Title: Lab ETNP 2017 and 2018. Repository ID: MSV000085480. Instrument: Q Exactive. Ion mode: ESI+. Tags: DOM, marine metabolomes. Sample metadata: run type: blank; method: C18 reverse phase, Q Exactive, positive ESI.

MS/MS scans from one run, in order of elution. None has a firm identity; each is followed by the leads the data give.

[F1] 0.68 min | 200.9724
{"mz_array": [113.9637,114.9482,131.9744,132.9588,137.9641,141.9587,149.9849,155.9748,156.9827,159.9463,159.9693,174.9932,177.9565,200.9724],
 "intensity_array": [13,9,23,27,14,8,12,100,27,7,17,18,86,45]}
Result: Likely inorganic or metal-containing ion. (p = 0.80)

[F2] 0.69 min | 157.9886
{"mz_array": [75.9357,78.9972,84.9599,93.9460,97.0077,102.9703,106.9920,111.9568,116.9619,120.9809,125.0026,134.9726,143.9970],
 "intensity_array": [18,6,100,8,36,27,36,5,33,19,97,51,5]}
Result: Likely inorganic or metal-containing ion. (p = 0.80)

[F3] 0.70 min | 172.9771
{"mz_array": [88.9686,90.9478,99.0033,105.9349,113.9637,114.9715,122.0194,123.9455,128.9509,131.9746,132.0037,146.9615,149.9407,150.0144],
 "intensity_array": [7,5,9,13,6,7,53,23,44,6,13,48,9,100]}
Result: Likely inorganic or metal-containing ion. (p = 0.80)

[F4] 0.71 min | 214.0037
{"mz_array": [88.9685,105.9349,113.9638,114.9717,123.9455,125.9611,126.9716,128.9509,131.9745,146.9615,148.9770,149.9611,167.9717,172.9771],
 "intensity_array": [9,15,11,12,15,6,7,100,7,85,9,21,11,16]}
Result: Likely inorganic or metal-containing ion. (p = 0.80)

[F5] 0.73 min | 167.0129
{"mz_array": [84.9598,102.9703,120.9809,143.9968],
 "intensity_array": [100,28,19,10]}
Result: Likely inorganic or metal-containing ion. (p = 0.80)

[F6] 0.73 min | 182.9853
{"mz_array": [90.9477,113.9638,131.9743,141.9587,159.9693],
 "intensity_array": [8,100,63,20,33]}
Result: Likely inorganic or metal-containing ion. (p = 0.80)

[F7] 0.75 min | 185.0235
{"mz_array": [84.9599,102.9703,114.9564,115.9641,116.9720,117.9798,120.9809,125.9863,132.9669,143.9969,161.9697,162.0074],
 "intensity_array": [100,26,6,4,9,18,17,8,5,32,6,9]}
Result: Likely inorganic or metal-containing ion. (p = 0.80)

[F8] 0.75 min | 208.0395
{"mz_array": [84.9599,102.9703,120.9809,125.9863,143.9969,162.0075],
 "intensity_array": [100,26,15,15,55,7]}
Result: Probably not a sample metabolite as such: calcium adduct ion, CaC7H10N3O2+. (p = 0.80)

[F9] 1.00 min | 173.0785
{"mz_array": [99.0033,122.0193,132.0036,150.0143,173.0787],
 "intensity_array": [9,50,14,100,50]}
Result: Best ion formula, uncertain: C6H14NaO4+. This scan alone may not settle the call. Much of the strong signal is not assigned to this ion.

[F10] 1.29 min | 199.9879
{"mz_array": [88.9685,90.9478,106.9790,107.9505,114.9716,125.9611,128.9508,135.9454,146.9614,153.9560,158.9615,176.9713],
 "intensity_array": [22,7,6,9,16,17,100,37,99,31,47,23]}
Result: Likely inorganic or metal-containing ion. (p = 0.80)

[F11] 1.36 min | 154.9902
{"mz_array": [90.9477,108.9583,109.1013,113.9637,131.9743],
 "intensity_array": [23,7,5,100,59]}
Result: Probably not a sample metabolite as such: iron adduct ion, FeC4H7N2O+. (p = 0.92)

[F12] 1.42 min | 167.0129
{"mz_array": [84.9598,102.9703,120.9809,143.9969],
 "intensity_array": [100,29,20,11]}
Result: Likely inorganic or metal-containing ion. (p = 0.80)

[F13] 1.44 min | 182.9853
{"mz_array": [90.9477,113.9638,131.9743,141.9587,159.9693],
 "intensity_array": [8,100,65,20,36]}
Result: Likely inorganic or metal-containing ion. (p = 0.80)

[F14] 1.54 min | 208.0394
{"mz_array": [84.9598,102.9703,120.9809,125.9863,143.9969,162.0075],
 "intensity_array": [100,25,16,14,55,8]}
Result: Probably not a sample metabolite as such: calcium adduct ion, CaC7H10N3O2+. (p = 0.80)

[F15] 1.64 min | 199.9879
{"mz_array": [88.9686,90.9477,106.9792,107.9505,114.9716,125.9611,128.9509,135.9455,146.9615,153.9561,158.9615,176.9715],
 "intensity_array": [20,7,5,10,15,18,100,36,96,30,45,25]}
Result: Likely inorganic or metal-containing ion. (p = 0.80)

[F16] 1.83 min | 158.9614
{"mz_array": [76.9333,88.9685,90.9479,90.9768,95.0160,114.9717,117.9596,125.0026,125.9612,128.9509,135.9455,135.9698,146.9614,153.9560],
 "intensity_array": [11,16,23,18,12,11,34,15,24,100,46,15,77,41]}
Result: Likely inorganic or metal-containing ion. (p = 0.80)

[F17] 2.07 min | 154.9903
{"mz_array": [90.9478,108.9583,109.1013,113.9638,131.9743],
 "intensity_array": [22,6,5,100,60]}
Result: Probably not a sample metabolite as such: iron adduct ion, FeC4H7N2O+. (p = 0.92)

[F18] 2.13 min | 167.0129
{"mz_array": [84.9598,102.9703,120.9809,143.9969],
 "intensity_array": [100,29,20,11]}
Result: Likely inorganic or metal-containing ion. (p = 0.80)

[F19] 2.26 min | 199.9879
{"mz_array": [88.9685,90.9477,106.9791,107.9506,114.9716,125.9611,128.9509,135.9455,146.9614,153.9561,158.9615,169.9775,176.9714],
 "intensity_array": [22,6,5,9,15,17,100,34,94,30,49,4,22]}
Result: Likely inorganic or metal-containing ion. (p = 0.80)

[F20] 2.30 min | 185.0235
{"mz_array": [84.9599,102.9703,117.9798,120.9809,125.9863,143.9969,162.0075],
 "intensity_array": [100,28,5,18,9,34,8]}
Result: Probably not a sample metabolite as such: calcium adduct ion, CaC5H9N2O3+. (p = 0.93)

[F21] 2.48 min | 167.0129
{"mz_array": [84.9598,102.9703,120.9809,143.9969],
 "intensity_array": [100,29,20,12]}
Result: Likely inorganic or metal-containing ion. (p = 0.80)

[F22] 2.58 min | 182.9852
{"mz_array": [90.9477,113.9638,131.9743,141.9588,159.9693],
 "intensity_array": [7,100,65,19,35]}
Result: Likely inorganic or metal-containing ion. (p = 0.80)

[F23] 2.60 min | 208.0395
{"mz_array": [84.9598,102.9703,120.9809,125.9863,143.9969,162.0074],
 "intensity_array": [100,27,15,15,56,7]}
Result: Probably not a sample metabolite as such: calcium adduct ion, CaC7H10N3O2+. (p = 0.80)

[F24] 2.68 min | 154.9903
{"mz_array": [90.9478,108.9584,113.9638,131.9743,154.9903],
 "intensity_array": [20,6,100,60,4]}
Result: Probably not a sample metabolite as such: iron adduct ion, FeC4H7N2O+. (p = 0.92)

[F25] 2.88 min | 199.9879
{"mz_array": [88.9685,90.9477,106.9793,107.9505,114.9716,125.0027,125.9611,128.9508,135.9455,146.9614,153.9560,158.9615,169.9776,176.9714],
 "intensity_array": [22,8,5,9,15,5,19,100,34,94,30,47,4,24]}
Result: Likely inorganic or metal-containing ion. (p = 0.80)

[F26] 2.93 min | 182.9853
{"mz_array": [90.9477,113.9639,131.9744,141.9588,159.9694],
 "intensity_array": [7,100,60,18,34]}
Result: Likely inorganic or metal-containing ion. (p = 0.80)

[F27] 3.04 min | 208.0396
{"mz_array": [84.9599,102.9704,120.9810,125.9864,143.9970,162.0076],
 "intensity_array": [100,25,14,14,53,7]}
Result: Probably not a sample metabolite as such: calcium adduct ion, CaC7H10N3O2+. (p = 0.80)

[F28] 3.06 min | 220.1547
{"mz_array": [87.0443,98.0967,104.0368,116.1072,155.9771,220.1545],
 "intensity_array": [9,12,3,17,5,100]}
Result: C10H22NO4+; most likely C10H21NO4 as [M+H]+. No structure assigned. (p = 0.72).
Possible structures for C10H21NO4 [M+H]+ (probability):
- Miglustat, CCCCN1CC(O)C(O)C(O)C1CO, p=0.08
- CCC(O)CN(CCO)CCCC(=O)O (in silico), p=0.06
- 4-hydroxy-N,N-bis(2-hydroxypropyl)butanamide, CC(O)CN(CC(C)O)C(=O)CCCO, p=0.03
- not listed, p=0.83
Assigned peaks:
- m/z 87.0443 C4H7O2+
- m/z 98.0967 C6H12N+
- m/z 116.1072 C6H14NO+
- m/z 220.1545 C10H22NO4+ (precursor)

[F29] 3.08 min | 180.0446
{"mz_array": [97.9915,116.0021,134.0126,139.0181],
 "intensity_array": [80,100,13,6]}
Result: Probably not a sample metabolite as such: calcium adduct ion, CaC6H10N3O+. (p = 0.90)
